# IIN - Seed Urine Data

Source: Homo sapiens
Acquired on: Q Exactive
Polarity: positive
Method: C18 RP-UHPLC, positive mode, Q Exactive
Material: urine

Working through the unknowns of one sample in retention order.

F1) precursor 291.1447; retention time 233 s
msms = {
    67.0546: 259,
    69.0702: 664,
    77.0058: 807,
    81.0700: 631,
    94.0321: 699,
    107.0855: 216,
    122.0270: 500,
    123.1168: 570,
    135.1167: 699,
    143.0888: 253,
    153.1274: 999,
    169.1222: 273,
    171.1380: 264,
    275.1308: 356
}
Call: Ion formula probably C13H24NO4S+. The selected precursor is its M+1 isotope peak. Estimated probability 0.79.

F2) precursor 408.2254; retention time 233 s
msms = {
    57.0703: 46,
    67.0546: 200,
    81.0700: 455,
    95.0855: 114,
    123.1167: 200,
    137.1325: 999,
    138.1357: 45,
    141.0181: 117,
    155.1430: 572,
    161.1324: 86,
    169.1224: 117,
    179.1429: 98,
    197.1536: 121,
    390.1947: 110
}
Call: Low-mass fragments fit 169.1224 C10H17O2+, 161.1324 C12H17+, 155.1430 C10H19O+, 141.0181 C6H5O4+, 137.1325 C10H17+, 123.1167 C9H15+, 95.0855 C7H11+, 81.0700 C6H9+, 67.0546 C5H7+. Candidate ion formulas, none certain: C22H31N3NaO3+ (85% of fragment height).

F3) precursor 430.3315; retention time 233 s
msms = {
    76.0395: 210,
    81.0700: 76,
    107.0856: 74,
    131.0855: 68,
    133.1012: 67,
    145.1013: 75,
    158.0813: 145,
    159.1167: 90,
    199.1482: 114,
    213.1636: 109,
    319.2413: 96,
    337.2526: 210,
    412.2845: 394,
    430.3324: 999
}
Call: Ion formula probably C27H44NO3+. Estimated probability 0.53.
Peaks: 76.0395 = C2H6NO2+; 81.0700 = C6H9+; 107.0856 = C8H11+; 131.0855 = C10H11+; 133.1012 = C10H13+; 145.1013 = C11H13+; 158.0813 = C7H12NO3+; 159.1167 = C12H15+; 199.1482 = C15H19+; 213.1636 = C16H21+; 319.2413 = C24H31+; 337.2526 = C24H33O+; 430.3324 = C27H44NO3+ precursor

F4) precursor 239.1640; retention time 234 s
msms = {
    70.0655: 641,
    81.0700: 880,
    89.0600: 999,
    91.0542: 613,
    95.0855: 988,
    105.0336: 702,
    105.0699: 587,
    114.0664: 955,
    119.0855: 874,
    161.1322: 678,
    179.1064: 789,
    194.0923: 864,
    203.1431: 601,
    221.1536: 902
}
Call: Mass differences fit H2O to 221.1536, 2 H2O to 203.1431. Low-mass fragments fit 161.1322 C12H17+, 119.0855 C9H11+, 105.0699 C8H9+, 95.0855 C7H11+, 91.0542 C7H7+, 89.0600 C4H9O2+, 81.0700 C6H9+.

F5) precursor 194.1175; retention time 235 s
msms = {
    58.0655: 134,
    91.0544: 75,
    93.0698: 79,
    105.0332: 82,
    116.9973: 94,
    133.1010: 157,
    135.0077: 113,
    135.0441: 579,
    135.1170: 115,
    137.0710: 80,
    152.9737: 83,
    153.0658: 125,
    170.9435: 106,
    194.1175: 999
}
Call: Likely formula C11H15NO2 ([M+H]+, ion C11H16NO2+). Estimated probability 0.79.
Peaks: 58.0655 = C3H8N+; 91.0544 = C7H7+; 93.0698 = C7H9+; 105.0332 = C7H5O+; 133.1010 = C10H13+; 135.0441 = C8H7O2+; 135.1170 = C10H15+; 194.1175 = C11H16NO2+ precursor

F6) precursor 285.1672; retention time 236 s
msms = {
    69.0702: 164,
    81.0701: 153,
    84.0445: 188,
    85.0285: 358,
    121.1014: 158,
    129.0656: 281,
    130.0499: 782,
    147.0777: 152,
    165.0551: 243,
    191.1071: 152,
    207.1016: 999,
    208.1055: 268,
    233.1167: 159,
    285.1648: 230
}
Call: Low-mass fragments fit 121.1014 C9H13+, 85.0285 C4H5O2+, 84.0445 C4H6NO+, 81.0701 C6H9+, 69.0702 C5H9+.

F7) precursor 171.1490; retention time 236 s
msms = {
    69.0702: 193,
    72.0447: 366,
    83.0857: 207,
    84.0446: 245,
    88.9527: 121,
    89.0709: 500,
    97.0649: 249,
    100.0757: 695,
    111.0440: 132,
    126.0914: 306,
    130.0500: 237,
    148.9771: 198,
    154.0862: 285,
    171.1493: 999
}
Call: Likely formula C9H18N2O ([M+H]+, ion C9H19N2O+). Estimated probability 0.83.
Peaks: 69.0702 = C5H9+; 72.0447 = C3H6NO+; 83.0857 = C6H11+; 84.0446 = C4H6NO+; 89.0709 = C3H9N2O+; 97.0649 = C6H9O+; 100.0757 = C5H10NO+; 126.0914 = C7H12NO+; 171.1493 = C9H19N2O+ precursor

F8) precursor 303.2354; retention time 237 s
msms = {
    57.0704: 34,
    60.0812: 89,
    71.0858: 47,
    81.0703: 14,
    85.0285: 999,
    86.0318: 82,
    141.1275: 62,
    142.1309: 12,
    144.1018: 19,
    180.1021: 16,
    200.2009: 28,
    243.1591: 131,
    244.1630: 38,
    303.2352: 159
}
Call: Low-mass fragments fit 141.1275 C9H17O+, 85.0285 C4H5O2+, 60.0812 C3H10N+. Candidate ion formulas, none certain: C17H35O2S+ (54% of fragment height).

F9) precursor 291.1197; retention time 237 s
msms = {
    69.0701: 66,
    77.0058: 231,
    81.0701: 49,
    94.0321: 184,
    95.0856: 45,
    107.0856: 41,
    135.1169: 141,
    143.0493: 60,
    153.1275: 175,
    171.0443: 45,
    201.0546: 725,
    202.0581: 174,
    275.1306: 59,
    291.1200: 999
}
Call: Ion formula probably C14H20NaO5+. This ion alone may not settle the call.

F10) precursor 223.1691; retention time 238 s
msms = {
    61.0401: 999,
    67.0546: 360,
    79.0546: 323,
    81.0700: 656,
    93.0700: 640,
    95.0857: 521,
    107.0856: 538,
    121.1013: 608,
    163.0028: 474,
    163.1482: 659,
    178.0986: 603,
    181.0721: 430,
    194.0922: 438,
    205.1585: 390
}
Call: The ion is C14H23O2+. Estimated probability 0.99.
Peaks: 67.0546 = C5H7+; 79.0546 = C6H7+; 81.0700 = C6H9+; 93.0700 = C7H9+; 95.0857 = C7H11+; 107.0856 = C8H11+; 121.1013 = C9H13+; 163.1482 = C12H19+; 205.1585 = C14H21O+

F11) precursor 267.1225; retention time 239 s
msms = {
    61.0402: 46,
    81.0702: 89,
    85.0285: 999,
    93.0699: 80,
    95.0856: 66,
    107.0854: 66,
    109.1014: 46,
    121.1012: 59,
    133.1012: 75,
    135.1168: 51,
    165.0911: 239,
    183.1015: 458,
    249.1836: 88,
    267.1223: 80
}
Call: Ion formula probably C14H19O5+. This spectrum alone may not be enough to confirm it. Estimated probability 0.67.
Peaks: 81.0702 = C6H9+; 85.0285 = C4H5O2+; 93.0699 = C7H9+; 95.0856 = C7H11+; 107.0854 = C8H11+; 109.1014 = C8H13+; 121.1012 = C9H13+; 133.1012 = C10H13+; 135.1168 = C10H15+; 165.0911 = C10H13O2+; 183.1015 = C10H15O3+; 267.1223 = C14H19O5+ precursor

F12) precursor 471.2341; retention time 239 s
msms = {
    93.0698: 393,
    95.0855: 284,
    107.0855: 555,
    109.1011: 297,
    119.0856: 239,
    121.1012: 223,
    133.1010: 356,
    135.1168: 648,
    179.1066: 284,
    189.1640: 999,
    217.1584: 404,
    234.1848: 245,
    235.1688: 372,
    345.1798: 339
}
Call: Low-mass fragments fit 135.1168 C10H15+, 133.1010 C10H13+, 121.1012 C9H13+, 119.0856 C9H11+, 109.1011 C8H13+, 107.0855 C8H11+, 95.0855 C7H11+, 93.0698 C7H9+. Candidate ion formulas, none certain: C22H35N2O9+ (100% of fragment height).

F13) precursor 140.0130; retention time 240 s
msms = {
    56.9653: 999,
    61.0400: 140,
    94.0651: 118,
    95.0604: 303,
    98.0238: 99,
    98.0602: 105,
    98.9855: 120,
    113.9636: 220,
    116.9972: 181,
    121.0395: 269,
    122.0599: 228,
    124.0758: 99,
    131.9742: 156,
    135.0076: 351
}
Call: No confident match or formula.

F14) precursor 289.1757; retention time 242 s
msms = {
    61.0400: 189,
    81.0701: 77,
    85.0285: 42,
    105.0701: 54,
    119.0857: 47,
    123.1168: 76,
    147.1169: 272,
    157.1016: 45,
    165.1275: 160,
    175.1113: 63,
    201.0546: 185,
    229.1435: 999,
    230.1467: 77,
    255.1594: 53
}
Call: Low-mass fragments fit 165.1275 C11H17O+, 147.1169 C11H15+, 123.1168 C9H15+, 105.0701 C8H9+, 81.0701 C6H9+. Candidate ion formulas, none certain: C13H25N2O5+ (81% of fragment height).

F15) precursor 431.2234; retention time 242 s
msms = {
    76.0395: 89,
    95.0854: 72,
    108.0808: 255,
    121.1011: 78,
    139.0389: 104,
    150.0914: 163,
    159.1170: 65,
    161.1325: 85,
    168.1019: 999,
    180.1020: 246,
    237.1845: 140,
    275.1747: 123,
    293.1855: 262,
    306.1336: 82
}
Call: Low-mass fragments fit 161.1325 C12H17+, 159.1170 C12H15+, 150.0914 C9H12NO+, 139.0389 C7H7O3+, 121.1011 C9H13+, 108.0808 C7H10N+, 95.0854 C7H11+, 76.0395 C2H6NO2+.

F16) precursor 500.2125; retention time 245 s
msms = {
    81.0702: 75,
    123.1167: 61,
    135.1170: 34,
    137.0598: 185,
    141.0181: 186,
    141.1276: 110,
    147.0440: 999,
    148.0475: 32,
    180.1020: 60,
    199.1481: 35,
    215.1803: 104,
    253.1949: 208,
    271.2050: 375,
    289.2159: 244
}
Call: Likely formula C23H30O11 ([M+NH4]+, ion C23H34NO11+). Estimated probability 0.85.
Peaks: 81.0702 = C6H9+; 123.1167 = C9H15+; 137.0598 = C8H9O2+; 141.0181 = C6H5O4+; 141.1276 = C9H17O+; 147.0440 = C9H7O2+; 180.1020 = C10H14NO2+; 215.1803 = C16H23+; 253.1949 = C19H25+; 271.2050 = C19H27O+; 289.2159 = C19H29O2+

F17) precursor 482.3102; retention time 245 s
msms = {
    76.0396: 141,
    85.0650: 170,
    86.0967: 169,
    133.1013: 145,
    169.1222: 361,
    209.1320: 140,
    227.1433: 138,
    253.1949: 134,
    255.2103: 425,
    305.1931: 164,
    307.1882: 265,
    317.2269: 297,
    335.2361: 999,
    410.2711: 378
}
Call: Ion formula probably C26H44NO7+. Estimated probability 0.63.
Peaks: 76.0396 = C2H6NO2+; 85.0650 = C5H9O+; 86.0967 = C5H12N+; 133.1013 = C10H13+; 169.1222 = C10H17O2+; 209.1320 = C16H17+; 227.1433 = C16H19O+; 253.1949 = C19H25+; 255.2103 = C19H27+; 317.2269 = C24H29+; 335.2361 = C24H31O+

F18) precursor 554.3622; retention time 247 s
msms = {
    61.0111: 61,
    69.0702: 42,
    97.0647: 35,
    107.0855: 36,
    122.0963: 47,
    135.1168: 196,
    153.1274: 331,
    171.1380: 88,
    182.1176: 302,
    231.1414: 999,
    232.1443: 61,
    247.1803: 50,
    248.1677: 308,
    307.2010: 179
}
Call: Low-mass fragments fit 171.1380 C10H19O2+, 153.1274 C10H17O+, 135.1168 C10H15+. Candidate ion formulas, none certain: C29H52N3O5S+ (100% of fragment height).

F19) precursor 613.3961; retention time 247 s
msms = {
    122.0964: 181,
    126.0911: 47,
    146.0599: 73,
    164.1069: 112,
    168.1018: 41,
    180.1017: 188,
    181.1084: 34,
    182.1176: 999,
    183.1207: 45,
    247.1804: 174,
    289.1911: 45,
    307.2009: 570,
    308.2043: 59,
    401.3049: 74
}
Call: The ion at 307.2009 would be the monomer if this is a proton-bound dimer. Low-mass fragments fit 164.1069 C10H14NO+, 122.0964 C8H12N+. Candidate ion formulas, none certain: C34H53N4O6+ (96% of fragment height).

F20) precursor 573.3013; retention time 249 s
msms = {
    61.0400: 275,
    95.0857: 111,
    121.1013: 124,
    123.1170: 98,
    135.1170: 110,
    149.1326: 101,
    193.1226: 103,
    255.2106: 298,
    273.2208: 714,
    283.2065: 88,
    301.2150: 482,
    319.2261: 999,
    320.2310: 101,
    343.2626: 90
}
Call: Low-mass fragments fit 149.1326 C11H17+, 135.1170 C10H15+, 123.1170 C9H15+, 121.1013 C9H13+, 95.0857 C7H11+. Candidate ion formulas, none certain: C27H45N2O11+ (100% of fragment height).

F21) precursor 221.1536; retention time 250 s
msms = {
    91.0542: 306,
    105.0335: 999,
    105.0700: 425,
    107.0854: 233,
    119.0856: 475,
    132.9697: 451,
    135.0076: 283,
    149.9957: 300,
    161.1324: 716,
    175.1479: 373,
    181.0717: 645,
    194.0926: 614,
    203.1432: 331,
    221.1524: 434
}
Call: Mass differences fit H2O to 203.1432, CH2O2 to 175.1479, C2H4O2 to 161.1324. Low-mass fragments fit 161.1324 C12H17+, 119.0856 C9H11+, 107.0854 C8H11+, 105.0700 C8H9+, 91.0542 C7H7+.

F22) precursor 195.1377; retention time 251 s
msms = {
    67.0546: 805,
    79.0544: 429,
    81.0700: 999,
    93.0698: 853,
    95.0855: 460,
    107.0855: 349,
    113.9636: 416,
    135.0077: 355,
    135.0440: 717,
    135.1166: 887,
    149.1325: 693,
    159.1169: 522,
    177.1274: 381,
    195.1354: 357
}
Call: Mass differences fit H2O to 177.1274, 2 H2O to 159.1169, CH2O2 to 149.1325, C2H4O2 to 135.1166. Low-mass fragments fit 149.1325 C11H17+, 135.1166 C10H15+, 107.0855 C8H11+, 95.0855 C7H11+, 93.0698 C7H9+, 81.0700 C6H9+, 79.0544 C6H7+, 67.0546 C5H7+.

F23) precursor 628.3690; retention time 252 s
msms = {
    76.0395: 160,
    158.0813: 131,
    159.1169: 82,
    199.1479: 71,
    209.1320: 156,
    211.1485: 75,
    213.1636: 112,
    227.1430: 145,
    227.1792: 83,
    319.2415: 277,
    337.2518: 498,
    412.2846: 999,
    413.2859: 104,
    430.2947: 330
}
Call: Likely formula C32H53NO11 ([M+H]+, ion C32H54NO11+). Likely class: Steroids and steroid derivatives. Estimated probability 0.96.
Ranked candidates for C32H53NO11 [M+H]+: CC(CCC(=O)NCC(=O)O)C1CCC2C3C(O)CC4CC(OC5OC(CO)C(O)C(O)C5O)CCC4(C)C3CC(O)C12C (in silico) (0.08); CC(CCC(=O)NCC(=O)O)C1CCC2C3C(O)CC4CC(O)CCC4(C)C3CC(OC3OC(CO)C(O)C(O)C3O)C12C (in silico) (0.03); not listed (0.89)
Peaks: 76.0395 = C2H6NO2+; 158.0813 = C7H12NO3+; 159.1169 = C12H15+; 199.1479 = C15H19+; 209.1320 = C16H17+; 211.1485 = C16H19+; 213.1636 = C16H21+; 227.1430 = C16H19O+; 227.1792 = C17H23+; 319.2415 = C24H31+; 337.2518 = C24H33O+; 430.2947 = C26H40NO4+

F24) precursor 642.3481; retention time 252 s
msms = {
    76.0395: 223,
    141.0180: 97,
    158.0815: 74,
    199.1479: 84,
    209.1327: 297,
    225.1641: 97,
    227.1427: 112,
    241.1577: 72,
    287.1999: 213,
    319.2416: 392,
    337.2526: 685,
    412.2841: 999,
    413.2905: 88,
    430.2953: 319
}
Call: [M+H]+ of C32H51NO12; a weak lead is CC(CCC(=O)NCC(=O)O)C1CCC2C3C(O)CC4CC(OC5OC(C(=O)O)C(O)C(O)C5O)CCC4(C)C3CC(O)C12C or something close to it. Likely class: Steroids and steroid derivatives. Estimated probability 0.52.
Ranked candidates for C32H51NO12 [M+H]+: CC(CCC(=O)NCC(=O)O)C1CCC2C3C(O)CC4CC(OC5OC(C(=O)O)C(O)C(O)C5O)CCC4(C)C3CC(O)C12C (0.18); CC(CCC(=O)NCC(=O)O)C1CCC2C3CCC4CC(OC5OC(C(=O)O)C(O)C(O)C5O)CC(O)C4(C)C3CC(O)C12C (0.04); CC(CCC(=O)NCC(=O)O)C1CCC2C3C(O)CC4CC(O)CCC4(C)C3CC(OC3OC(C(=O)O)C(O)C(O)C3O)C12C (in silico) (0.03); not listed (0.75)
Peaks: 76.0395 = C2H6NO2+; 141.0180 = C6H5O4+; 158.0815 = C7H12NO3+; 199.1479 = C15H19+; 209.1327 = C16H17+; 225.1641 = C17H21+; 227.1427 = C16H19O+; 241.1577 = C17H21O+; 287.1999 = C19H27O2+; 319.2416 = C24H31+; 337.2526 = C24H33O+; 412.2841 = C26H38NO3+; 430.2953 = C26H40NO4+

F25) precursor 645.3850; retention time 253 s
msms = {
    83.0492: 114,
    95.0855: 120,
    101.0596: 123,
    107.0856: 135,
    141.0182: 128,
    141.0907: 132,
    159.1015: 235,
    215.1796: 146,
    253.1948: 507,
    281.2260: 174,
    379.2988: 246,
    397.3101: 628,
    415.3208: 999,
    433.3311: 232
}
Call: Ion formula probably C33H57O12+. Estimated probability 0.59.
Peaks: 83.0492 = C5H7O+; 95.0855 = C7H11+; 101.0596 = C5H9O2+; 107.0856 = C8H11+; 141.0182 = C6H5O4+; 141.0907 = C8H13O2+; 159.1015 = C8H15O3+; 215.1796 = C16H23+; 253.1948 = C19H25+; 281.2260 = C21H29+; 415.3208 = C27H43O3+; 433.3311 = C27H45O4+

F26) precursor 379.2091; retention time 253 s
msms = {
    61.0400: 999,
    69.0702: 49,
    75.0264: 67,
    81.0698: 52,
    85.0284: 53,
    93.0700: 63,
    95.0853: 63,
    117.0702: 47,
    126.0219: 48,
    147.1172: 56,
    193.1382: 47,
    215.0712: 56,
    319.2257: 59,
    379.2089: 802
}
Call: Ion formula probably C19H32NaO6+. This ion alone may not settle the call. Much of the strong signal is not assigned to this ion.

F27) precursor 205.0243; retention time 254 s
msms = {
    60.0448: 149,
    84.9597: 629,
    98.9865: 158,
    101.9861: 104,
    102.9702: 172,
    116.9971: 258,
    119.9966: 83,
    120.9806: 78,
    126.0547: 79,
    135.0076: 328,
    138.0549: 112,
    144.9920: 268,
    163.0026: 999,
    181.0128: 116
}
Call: Reads as calcium adduct ion (CaC3H9N4O4+). Estimated probability 0.82.

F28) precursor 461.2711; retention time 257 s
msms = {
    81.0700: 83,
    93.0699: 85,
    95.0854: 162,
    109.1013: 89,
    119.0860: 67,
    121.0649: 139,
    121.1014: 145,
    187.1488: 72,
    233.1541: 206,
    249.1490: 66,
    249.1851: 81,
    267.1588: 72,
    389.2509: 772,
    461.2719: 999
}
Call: Ion formula probably C21H42NaO9+. A better scan would help confirm this. Estimated probability 0.80.
Ranked candidates for C21H42O9 [M+Na]+: CC(O)COC(C)COC(C)COC(C)COC(C)COC(C)COCCC(=O)O (0.17); CC(O)COC(C)COC(C)COC(C)COC(C)COC(C)COC(C)C(=O)O (in silico) (0.08); not listed (0.75)
Peaks: 81.0700 = C6H9+; 93.0699 = C7H9+; 95.0854 = C7H11+; 109.1013 = C8H13+; 119.0860 = C9H11+; 121.0649 = C8H9O+; 121.1014 = C9H13+; 187.1488 = C14H19+; 233.1541 = C15H21O2+; 249.1490 = C15H21O3+; 249.1851 = C16H25O2+; 389.2509 = C18H38NaO7+; 461.2719 = C21H42NaO9+ precursor

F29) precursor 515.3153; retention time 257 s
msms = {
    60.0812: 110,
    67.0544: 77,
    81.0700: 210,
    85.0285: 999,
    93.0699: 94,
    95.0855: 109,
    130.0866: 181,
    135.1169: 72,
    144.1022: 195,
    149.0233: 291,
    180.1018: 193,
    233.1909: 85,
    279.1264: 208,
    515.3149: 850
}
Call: Low-mass fragments fit 144.1022 C7H14NO2+, 135.1169 C10H15+, 130.0866 C6H12NO2+, 95.0855 C7H11+, 93.0699 C7H9+, 85.0285 C4H5O2+, 81.0700 C6H9+, 67.0544 C5H7+, 60.0812 C3H10N+.
